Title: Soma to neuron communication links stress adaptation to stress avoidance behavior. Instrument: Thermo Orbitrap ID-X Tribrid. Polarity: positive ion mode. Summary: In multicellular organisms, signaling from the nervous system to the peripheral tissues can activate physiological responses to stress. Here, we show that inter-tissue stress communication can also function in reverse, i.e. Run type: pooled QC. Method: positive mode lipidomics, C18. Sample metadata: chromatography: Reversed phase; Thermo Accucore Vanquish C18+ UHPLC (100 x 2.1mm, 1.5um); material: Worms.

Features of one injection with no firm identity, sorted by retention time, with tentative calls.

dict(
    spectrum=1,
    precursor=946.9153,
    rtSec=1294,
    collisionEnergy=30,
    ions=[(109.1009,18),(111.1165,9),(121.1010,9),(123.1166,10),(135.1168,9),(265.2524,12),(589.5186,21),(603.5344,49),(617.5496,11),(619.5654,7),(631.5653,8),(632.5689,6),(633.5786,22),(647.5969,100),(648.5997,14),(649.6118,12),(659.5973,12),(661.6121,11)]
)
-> Tentative composition C61H120NO5+. Another ion of the same compound would help confirm this. The spectrum may be mixed.
Peaks:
  m/z 109.1009 C8H13+
  m/z 111.1165 C8H15+
  m/z 121.1010 C9H13+
  m/z 123.1166 C9H15+
  m/z 135.1168 C10H15+
  m/z 265.2524 C18H33O+
  m/z 619.5654 C40H75O4+
  m/z 647.5969 C42H79O4+
  m/z 649.6118 C42H81O4+
  m/z 661.6121 C43H81O4+

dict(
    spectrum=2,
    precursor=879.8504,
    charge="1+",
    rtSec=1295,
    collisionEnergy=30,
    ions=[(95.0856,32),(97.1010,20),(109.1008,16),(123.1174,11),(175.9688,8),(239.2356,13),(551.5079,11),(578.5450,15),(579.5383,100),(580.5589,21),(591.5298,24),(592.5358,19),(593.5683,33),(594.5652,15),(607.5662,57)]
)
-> Tentative composition C55H111N2O5+. Another ion of the same compound would help confirm this.

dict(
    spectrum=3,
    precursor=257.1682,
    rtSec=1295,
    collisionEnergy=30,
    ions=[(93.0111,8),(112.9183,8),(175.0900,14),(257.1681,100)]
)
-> Likely formula C13H24N2OS ([M+H]+, ion C13H25N2OS+). A better scan would help confirm this.
Peaks:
  m/z 175.0900 C7H15N2OS+ loss of C6H10
  m/z 257.1681 C13H25N2OS+ (precursor)

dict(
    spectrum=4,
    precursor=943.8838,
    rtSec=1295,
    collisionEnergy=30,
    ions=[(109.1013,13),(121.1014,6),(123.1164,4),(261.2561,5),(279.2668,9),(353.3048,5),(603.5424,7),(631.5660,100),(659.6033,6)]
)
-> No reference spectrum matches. No formula scored well. Low-mass fragments fit 121.1014 C9H13+, 109.1013 C8H13+.

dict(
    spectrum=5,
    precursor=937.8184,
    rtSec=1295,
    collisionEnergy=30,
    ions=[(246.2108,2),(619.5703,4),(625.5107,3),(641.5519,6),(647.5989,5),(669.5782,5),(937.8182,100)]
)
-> Tentative composition C59H110NaO6+. Another ion of the same compound would help confirm this.

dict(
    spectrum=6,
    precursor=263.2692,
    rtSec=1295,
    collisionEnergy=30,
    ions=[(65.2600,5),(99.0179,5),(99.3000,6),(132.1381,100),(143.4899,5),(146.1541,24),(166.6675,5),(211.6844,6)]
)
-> Tentative composition C14H35N2O2+. A better scan would help confirm this.
Peaks:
  m/z 132.1381 C7H18NO+ loss of C7H17NO
  m/z 146.1541 C8H20NO+ loss of C6H15NO

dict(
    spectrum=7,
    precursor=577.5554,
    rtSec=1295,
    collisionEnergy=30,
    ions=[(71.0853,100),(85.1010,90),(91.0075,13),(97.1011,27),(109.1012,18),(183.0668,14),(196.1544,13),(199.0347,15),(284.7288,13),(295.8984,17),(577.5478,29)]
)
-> Tentative composition C38H73O3+. A better scan would help confirm this.
Candidates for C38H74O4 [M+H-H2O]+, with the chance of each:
  Glycol distearate, CCCCCCCCCCCCCCCCCC(=O)OCCOC(=O)CCCCCCCCCCCCCCCCC: 0.20
  something else: 0.80
Peaks:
  m/z 71.0853 C5H11+
  m/z 85.1010 C6H13+
  m/z 97.1011 C7H13+
  m/z 109.1012 C8H13+
  m/z 577.5478 C38H73O3+ (precursor)

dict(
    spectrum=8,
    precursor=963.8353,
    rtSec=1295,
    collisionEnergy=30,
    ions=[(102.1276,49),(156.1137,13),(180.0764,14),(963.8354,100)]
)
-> The ion is C61H112NaO6+. Another ion of the same compound would help confirm this. The spectrum may be mixed.

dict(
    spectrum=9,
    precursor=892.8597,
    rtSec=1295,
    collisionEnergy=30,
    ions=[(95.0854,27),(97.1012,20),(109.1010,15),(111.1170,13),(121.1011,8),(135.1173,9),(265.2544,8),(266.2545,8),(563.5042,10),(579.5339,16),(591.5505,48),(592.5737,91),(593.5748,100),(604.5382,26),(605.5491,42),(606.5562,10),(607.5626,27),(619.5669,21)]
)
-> The ion is C57H112NO5+. The selected precursor is its M+2 isotope peak. The spectrum may be mixed.

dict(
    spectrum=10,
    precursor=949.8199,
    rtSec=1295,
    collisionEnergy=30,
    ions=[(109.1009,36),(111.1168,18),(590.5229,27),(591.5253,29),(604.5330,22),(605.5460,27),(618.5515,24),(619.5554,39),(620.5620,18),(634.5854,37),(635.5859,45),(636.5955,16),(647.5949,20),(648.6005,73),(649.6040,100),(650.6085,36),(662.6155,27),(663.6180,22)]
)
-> The ion is C60H110NaO6+. Another ion of the same compound would help confirm this. Much of the strong signal is not assigned to this ion. The spectrum may be mixed.

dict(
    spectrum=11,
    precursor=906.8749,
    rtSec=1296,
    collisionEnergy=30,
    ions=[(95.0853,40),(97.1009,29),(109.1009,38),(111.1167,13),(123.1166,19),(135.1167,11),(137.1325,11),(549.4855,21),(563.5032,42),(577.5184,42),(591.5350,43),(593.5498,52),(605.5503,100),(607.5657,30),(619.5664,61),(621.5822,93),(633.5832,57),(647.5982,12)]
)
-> Tentative composition C58H114NO5+. The spectrum may be mixed.

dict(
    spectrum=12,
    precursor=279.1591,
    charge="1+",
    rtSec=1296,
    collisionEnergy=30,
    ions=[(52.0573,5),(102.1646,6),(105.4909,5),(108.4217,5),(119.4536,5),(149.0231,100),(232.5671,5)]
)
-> Likely formula C16H22O4 ([M+H]+, ion C16H23O4+). Class: Benzene and substituted derivatives. A better scan would help confirm this.
Candidates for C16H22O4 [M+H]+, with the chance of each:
  Dibutyl phthalate, CCCCOC(=O)c1ccccc1C(=O)OCCCC: 0.29
  Diisobutyl phthalate, CC(C)COC(=O)c1ccccc1C(=O)OCC(C)C: 0.13
  something else: 0.58
Peaks:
  m/z 149.0231 C8H5O3+ loss of C8H18O

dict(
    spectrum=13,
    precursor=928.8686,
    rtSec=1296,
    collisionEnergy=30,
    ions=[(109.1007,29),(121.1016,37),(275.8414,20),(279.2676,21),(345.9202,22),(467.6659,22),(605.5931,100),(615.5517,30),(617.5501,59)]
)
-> Tentative composition C60H114NO5+. A better scan would help confirm this.

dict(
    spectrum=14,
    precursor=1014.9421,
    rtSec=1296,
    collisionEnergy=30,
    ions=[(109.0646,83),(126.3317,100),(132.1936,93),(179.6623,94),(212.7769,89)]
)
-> Tentative composition C65H124NO6+. A better scan would help confirm this. Much of the strong signal is not assigned to this ion.

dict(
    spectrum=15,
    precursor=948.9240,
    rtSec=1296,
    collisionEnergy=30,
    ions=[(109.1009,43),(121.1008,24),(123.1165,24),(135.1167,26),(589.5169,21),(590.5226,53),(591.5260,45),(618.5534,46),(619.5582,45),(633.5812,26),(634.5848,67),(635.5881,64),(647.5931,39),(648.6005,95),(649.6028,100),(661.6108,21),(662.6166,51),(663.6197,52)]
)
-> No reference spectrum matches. No formula scored well. Low-mass fragments fit 135.1167 C10H15+, 123.1165 C9H15+, 121.1008 C9H13+, 109.1009 C8H13+. The spectrum may be mixed.
